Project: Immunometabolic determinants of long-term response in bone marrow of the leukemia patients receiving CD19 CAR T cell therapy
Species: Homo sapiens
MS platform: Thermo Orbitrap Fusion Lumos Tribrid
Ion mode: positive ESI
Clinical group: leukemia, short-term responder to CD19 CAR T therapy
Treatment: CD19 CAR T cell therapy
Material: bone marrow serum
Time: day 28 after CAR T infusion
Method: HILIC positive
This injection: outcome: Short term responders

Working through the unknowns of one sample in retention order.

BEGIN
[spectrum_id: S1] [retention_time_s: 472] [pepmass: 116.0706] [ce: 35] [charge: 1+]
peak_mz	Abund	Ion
116.0702	6	C5H10NO2+ precursor
70.0648	100	C4H8N+
END
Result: C5H10NO2+; most likely C5H9NO2 as [M+H]+. No structure assigned. Class: Carboxylic acids and derivatives.
Ranked candidates for C5H9NO2 [M+H]+: Proline, O=C(O)C1CCCN1 (0.34); none of these (0.66)

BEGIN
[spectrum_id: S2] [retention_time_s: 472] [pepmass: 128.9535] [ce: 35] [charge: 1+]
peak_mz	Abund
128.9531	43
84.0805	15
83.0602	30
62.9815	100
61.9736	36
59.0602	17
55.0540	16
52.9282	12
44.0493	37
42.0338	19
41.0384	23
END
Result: Formula: undetermined. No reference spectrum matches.

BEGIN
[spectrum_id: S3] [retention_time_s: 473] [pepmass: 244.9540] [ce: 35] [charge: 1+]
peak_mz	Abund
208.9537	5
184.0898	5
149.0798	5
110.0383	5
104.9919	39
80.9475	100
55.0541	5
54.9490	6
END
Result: Likely salt cluster ion: C4H6O4ClNa4+.

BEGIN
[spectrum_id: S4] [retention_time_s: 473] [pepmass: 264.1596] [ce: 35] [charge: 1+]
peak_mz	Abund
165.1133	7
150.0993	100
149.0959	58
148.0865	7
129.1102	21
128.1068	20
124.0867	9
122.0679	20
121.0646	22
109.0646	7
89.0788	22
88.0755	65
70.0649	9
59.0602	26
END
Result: C15H22NO3+; most likely C15H21NO3 as [M+H]+. No structure assigned. Some main peaks are unassigned, so the spectrum may be mixed.

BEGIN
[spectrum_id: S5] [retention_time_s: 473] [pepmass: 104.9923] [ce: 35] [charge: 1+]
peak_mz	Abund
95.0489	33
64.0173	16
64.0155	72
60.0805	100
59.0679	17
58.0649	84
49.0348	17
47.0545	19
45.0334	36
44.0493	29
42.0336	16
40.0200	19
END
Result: Formula: undetermined. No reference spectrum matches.

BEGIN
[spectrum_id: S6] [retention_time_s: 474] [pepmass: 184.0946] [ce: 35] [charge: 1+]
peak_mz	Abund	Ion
184.0939	14	C7H15NNaO3+ precursor
163.9935	2
125.0205	100	C4H6NaO3+
102.0909	7	C5H12NO+
58.0650	4	C3H8N+ dimethyliminium
53.0020	2
50.0727	2
END
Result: Likely Carnitine, C[N+](C)(C)CC(O)CC(=O)O (C7H15NO3, [M+Na]+).
Ranked candidates for C7H16NO3 [M+Na]+: Carnitine, C[N+](C)(C)CC(O)CC(=O)O (0.72); none of these (0.28)

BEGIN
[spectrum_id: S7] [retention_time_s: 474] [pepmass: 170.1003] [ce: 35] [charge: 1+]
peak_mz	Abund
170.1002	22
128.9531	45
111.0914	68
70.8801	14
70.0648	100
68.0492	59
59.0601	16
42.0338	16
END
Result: By mass alone: 70.0648 C4H8N+, 68.0492 C4H6N+, 59.0601 C2H7N2+, 42.0338 C2H4N+. Commonly read as 70.0648 (proline immonium), though other structures fit. Formula: undetermined. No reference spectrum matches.

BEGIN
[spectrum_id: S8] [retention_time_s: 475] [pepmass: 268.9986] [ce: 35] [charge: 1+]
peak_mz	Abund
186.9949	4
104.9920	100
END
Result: Likely salt cluster ion: C6H9O6Na4+.

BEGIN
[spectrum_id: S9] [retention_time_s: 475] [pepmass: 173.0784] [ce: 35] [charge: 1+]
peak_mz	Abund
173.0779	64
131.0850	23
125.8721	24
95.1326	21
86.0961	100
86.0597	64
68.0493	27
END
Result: By mass alone: 68.0493 C4H6N+. Formula: undetermined. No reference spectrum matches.

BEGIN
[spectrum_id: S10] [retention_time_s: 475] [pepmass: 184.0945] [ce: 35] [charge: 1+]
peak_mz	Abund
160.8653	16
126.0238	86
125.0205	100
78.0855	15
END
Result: Composition C7H15NNaO3+; not identified further. Another ion of the same compound would help confirm this. Some main peaks are unassigned, so the spectrum may be mixed.

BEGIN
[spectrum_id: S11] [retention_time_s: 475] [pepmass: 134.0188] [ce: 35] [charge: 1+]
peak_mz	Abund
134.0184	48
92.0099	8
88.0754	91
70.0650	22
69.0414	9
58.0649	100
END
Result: Formula: undetermined. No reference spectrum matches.

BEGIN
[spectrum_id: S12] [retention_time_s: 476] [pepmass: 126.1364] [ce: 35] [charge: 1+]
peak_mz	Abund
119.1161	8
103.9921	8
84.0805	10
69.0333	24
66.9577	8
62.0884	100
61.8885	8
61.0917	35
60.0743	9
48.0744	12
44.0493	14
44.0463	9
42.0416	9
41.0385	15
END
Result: Formula: undetermined. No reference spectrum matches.

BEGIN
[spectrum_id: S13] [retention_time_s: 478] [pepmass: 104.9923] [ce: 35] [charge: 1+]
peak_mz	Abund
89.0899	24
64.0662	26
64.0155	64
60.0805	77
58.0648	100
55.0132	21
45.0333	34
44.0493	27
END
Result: Formula: undetermined. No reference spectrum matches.

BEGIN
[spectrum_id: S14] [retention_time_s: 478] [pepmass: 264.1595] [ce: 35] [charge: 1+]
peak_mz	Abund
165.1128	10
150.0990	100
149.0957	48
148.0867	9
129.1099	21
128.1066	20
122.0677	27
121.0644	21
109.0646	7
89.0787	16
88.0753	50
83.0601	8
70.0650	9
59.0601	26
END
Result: C15H22NO3+; most likely C15H21NO3 as [M+H]+. No structure assigned. Some main peaks are unassigned, so the spectrum may be mixed.

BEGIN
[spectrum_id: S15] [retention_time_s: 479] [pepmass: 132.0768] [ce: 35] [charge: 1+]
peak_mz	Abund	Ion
91.0580	50
90.0546	28	C3H8NO2+
88.0583	2
87.0631	3
69.0525	4
45.0526	73
45.0463	13
44.0493	100	C2H6N+
44.0259	5
43.0289	21
END
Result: [M+H]+ of C4H9N3O2; best candidate, uncertain: Creatine, CN(CC(=O)O)C(=N)N.
Ranked candidates for C4H9N3O2 [M+H]+: Creatine, CN(CC(=O)O)C(=N)N (0.51); 2-carbamimidamidopropanoic acid, CC(NC(=N)N)C(=O)O (0.05); none of these (0.44)

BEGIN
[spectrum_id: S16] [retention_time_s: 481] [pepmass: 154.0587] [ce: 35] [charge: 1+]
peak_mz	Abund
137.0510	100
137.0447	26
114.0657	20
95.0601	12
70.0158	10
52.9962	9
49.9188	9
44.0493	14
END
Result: Composition C4H9N3NaO2+; not identified further. Another ion of the same compound would help confirm this. Some main peaks are unassigned, so the spectrum may be mixed.

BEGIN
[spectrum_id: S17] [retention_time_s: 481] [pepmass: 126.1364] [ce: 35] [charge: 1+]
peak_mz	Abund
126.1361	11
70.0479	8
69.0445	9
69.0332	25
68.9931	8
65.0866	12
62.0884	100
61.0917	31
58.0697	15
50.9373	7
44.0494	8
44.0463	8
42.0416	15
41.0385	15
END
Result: Formula: undetermined. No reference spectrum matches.

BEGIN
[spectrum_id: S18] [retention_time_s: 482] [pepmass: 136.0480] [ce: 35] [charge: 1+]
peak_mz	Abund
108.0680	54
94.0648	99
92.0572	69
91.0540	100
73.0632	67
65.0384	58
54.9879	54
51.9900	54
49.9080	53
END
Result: Best ion formula, uncertain: C4H7N3NaO+. Another ion of the same compound would help confirm this. Some main peaks are unassigned, so the spectrum may be mixed.

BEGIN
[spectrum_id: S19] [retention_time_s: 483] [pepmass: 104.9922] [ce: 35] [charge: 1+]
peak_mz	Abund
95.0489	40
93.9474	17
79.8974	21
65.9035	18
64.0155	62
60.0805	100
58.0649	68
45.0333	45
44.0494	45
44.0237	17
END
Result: Formula: undetermined. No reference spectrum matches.

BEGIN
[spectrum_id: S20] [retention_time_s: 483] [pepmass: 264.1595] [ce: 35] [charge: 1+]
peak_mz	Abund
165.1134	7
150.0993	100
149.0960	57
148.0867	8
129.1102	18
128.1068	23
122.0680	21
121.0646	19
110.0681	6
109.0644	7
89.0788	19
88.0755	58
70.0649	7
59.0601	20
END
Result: C15H22NO3+; most likely C15H21NO3 as [M+H]+. No structure assigned. Some main peaks are unassigned, so the spectrum may be mixed.

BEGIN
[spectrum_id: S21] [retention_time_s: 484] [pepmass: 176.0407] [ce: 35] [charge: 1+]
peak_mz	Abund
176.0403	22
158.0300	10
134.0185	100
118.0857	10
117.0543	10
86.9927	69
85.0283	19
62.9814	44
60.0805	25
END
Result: Losses from the precursor: H2O to 158.0300. Formula: undetermined. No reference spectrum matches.

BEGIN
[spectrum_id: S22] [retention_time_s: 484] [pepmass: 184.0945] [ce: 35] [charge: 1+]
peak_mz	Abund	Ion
142.9356	11
141.9746	10
125.0205	100	C4H6NaO3+
123.0916	11
121.0155	10
108.1415	10
70.9780	9
END
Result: [M+Na]+ of C7H15NO3; best candidate, uncertain: Carnitine, C[N+](C)(C)CC(O)CC(=O)O. A better scan would help confirm this.
Ranked candidates for C7H16NO3 [M+Na]+: Carnitine, C[N+](C)(C)CC(O)CC(=O)O (0.67); none of these (0.33)

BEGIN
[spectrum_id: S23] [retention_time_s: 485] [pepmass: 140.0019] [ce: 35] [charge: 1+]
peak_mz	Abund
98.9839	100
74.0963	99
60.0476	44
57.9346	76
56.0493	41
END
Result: Reads as inorganic or metal-containing ion. A better scan would help confirm this.

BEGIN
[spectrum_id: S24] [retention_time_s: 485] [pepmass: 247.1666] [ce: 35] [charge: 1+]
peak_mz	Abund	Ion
148.0869	2
124.0865	100	C6H10N3+
107.0602	2
104.9919	2
82.9447	3
62.9814	2
END
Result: Best ion formula, uncertain: C12H19N6+.

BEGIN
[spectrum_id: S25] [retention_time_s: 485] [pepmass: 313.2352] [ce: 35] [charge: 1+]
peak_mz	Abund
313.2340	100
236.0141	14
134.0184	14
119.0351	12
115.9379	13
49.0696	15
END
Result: Composition C16H34NaO4+; not identified further. Another ion of the same compound would help confirm this.

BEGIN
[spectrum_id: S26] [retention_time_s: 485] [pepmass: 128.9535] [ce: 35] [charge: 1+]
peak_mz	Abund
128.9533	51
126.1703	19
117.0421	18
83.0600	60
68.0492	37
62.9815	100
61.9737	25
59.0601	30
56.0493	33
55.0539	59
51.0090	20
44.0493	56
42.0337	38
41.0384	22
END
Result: Formula: undetermined. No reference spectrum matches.

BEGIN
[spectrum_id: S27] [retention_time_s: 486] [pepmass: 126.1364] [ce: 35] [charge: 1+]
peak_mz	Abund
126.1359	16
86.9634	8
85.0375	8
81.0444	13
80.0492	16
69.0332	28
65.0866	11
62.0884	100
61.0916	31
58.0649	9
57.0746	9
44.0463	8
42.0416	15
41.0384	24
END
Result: Formula: undetermined. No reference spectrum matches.

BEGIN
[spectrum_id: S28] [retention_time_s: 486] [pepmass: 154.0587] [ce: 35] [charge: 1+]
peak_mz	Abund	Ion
136.0477	100	C4H7N3NaO+
126.0913	21
95.0600	41
59.0727	16
58.0649	30	C3H8N+
54.9357	12
END
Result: Composition C4H9N3NaO2+; not identified further. A better scan would help confirm this.
Ranked candidates for C4H9N3O2 [M+Na]+: Creatine, CN(CC(=O)O)C(=N)N (0.37); none of these (0.63)

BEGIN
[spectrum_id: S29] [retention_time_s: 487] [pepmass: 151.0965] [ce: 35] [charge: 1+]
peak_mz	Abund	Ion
116.0203	2
89.8748	2
89.0594	8	C4H9O2+
67.9238	2
59.9592	2
45.0333	100	C2H5O+
42.0337	5
END
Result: Likely Triethylene glycol, OCCOCCOCCO (C6H14O4, [M+H]+).
Ranked candidates for C6H14O4 [M+H]+: Triethylene glycol, OCCOCCOCCO (0.77); none of these (0.23)
